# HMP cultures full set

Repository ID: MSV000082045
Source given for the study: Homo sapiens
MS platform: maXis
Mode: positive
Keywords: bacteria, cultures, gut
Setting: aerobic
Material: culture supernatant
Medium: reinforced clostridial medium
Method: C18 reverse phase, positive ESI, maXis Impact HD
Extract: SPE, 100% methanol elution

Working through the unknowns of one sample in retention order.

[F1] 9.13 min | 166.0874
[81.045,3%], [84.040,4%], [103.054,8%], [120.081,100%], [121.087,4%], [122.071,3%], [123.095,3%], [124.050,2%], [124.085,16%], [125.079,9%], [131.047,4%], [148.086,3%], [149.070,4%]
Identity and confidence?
Likely Phenylalanine, NC(Cc1ccccc1)C(=O)O (C9H11NO2, [M+H]+). Likely class: Carboxylic acids and derivatives.
Annotated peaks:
  103.054 C8H7+ (loss of CH5NO2)
Chance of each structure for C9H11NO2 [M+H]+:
  0.89 Phenylalanine, NC(Cc1ccccc1)C(=O)O
  0.11 none of these

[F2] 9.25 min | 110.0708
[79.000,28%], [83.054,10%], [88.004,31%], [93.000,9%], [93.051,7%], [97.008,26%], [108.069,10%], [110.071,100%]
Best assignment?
Ion C5H8N3+, likely [M+H]+ of C5H7N3; structure open.

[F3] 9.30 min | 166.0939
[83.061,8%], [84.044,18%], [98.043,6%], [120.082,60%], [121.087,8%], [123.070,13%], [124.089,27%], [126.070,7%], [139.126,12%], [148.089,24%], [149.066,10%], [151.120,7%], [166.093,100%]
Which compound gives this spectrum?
Precursor loses NH3 to 149.066. By mass alone: 84.044 C4H6NO+, 83.061 C4H7N2+. Possible markers: 84.044 (glutamate or glutamine fragment).

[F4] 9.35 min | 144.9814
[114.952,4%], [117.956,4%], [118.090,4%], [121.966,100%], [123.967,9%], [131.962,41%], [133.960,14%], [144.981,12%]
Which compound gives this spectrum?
Likely inorganic or metal-containing ion.

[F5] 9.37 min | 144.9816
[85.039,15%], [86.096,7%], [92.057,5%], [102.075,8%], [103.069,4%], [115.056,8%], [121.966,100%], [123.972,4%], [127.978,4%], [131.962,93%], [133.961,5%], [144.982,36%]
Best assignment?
Likely inorganic or metal-containing ion.

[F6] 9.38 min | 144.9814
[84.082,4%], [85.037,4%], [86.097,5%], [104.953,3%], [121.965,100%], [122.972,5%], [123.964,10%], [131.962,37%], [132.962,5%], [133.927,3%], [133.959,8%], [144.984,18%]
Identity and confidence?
Likely inorganic or metal-containing ion.

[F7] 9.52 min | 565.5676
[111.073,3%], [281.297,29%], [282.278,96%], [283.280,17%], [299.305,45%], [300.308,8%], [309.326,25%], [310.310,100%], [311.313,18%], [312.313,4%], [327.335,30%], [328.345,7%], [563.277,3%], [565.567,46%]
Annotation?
[M+H]+ of C36H72N2O2; probably N-[2-(hexadecanoylamino)ethyl]octadecanamide, CCCCCCCCCCCCCCCCCC(=O)NCCNC(=O)CCCCCCCCCCCCCCC or a near isomer. Likely class: Fatty Acyls.
Annotated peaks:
  282.278 C18H36NO+
  299.305 C18H39N2O+
  309.326 C20H41N2+
  310.310 C20H40NO+
  327.335 C20H43N2O+
  565.567 C36H73N2O2+ (precursor)
Chance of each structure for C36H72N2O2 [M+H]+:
  0.72 N-[2-(hexadecanoylamino)ethyl]octadecanamide, CCCCCCCCCCCCCCCCCC(=O)NCCNC(=O)CCCCCCCCCCCCCCC
  0.28 none of these

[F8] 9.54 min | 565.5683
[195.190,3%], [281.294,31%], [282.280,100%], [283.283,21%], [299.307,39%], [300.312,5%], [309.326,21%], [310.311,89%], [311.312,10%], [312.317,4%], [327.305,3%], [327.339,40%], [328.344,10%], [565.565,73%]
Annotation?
[M+H]+ of C36H72N2O2; probably N-[2-(hexadecanoylamino)ethyl]octadecanamide, CCCCCCCCCCCCCCCCCC(=O)NCCNC(=O)CCCCCCCCCCCCCCC or a near isomer.
Annotated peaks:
  281.294 C18H37N2+
  282.280 C18H36NO+
  299.307 C18H39N2O+
  309.326 C20H41N2+
  310.311 C20H40NO+
  565.565 C36H73N2O2+ (precursor)
Chance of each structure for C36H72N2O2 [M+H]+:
  0.72 N-[2-(hexadecanoylamino)ethyl]octadecanamide, CCCCCCCCCCCCCCCCCC(=O)NCCNC(=O)CCCCCCCCCCCCCCC
  0.28 none of these

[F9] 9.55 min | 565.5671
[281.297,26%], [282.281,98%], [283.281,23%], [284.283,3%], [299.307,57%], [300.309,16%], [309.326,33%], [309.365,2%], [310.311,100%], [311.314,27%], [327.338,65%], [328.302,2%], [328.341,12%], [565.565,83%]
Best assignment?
The ion is C36H73N2O2+. This scan alone may not settle the call.

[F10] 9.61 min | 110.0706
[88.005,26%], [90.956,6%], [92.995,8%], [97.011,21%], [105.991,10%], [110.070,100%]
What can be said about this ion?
Tentative composition C5H8N3+.

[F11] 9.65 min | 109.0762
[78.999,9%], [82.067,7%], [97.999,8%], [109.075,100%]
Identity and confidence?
Ion C6H9N2+, likely [M+H]+ of C6H8N2; structure open.

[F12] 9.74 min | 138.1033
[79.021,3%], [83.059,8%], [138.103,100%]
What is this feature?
Tentative composition C7H12N3+. This scan alone may not settle the call.
Annotated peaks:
  83.059 C4H7N2+ (loss of C3H5N)
  138.103 C7H12N3+ (precursor)

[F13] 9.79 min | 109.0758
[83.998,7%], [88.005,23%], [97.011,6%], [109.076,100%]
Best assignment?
The ion is C6H9N2+. This scan alone may not settle the call.

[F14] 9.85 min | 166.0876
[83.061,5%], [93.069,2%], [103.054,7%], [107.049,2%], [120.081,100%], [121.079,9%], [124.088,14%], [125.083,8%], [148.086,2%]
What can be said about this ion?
Tentative composition C9H12NO2+. This scan alone may not settle the call.
Annotated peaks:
  103.054 C8H7+ (loss of CH5NO2)

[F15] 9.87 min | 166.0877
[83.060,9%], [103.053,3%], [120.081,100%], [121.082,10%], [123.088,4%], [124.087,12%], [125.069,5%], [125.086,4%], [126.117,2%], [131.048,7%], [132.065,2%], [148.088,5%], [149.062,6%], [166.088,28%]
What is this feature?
No annotation.

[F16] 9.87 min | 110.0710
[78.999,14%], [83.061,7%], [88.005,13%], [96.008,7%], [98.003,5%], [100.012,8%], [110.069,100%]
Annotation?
The ion is C5H8N3+. This scan alone may not settle the call.

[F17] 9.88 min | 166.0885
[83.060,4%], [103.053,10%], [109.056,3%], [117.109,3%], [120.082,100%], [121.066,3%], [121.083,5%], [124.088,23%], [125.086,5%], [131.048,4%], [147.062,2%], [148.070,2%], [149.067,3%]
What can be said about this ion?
Tentative composition C6H16NO2S+. This scan alone may not settle the call.

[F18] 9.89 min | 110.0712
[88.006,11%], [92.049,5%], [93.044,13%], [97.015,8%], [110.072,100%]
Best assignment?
Ion C5H8N3+, likely [M+H]+ of C5H7N3; structure open.

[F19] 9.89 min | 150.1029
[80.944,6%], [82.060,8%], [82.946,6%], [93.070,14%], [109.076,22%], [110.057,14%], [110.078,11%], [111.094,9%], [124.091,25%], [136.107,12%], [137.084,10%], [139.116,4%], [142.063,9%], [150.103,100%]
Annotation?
Tentative composition C8H12N3+. This scan alone may not settle the call.

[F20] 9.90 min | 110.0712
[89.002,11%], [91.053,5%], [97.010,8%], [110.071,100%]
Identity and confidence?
Ion C5H8N3+, likely [M+H]+ of C5H7N3; structure open.

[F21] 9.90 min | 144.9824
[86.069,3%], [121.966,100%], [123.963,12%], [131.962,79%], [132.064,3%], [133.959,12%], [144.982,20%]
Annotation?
Likely inorganic or metal-containing ion.

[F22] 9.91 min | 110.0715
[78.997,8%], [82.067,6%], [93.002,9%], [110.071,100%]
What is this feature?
Ion C5H8N3+, likely [M+H]+ of C5H7N3; structure open.

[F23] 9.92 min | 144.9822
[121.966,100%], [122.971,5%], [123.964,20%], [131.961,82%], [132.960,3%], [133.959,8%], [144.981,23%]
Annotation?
Likely inorganic or metal-containing ion.

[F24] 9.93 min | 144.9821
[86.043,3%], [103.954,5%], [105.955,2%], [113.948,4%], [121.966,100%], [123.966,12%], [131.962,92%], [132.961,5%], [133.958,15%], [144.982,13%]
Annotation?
Likely inorganic or metal-containing ion.

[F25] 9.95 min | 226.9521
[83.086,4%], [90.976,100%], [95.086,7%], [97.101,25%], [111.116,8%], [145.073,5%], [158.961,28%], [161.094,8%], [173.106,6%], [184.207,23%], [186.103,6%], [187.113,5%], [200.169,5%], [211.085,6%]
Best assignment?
Likely salt cluster ion: C3H3O6Na4+.

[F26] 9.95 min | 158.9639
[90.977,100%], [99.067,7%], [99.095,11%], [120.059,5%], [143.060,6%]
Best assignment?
Likely salt cluster ion: C2H2O4Na3+. This scan alone may not settle the call.

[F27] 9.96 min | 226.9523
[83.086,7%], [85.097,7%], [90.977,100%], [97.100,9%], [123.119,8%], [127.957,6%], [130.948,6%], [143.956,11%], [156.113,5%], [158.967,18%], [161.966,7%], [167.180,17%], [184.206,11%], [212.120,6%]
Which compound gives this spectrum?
Likely salt cluster ion: C3HO4F3Na3+.

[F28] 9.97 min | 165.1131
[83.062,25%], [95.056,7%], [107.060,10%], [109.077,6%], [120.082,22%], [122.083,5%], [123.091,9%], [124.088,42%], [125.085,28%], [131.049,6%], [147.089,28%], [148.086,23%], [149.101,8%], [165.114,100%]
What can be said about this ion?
Tentative composition C8H13N4+.

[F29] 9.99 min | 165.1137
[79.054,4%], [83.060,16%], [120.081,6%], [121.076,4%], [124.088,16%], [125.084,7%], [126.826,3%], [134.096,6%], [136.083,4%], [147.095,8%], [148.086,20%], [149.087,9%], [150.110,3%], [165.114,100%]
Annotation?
Tentative composition C8H13N4+.
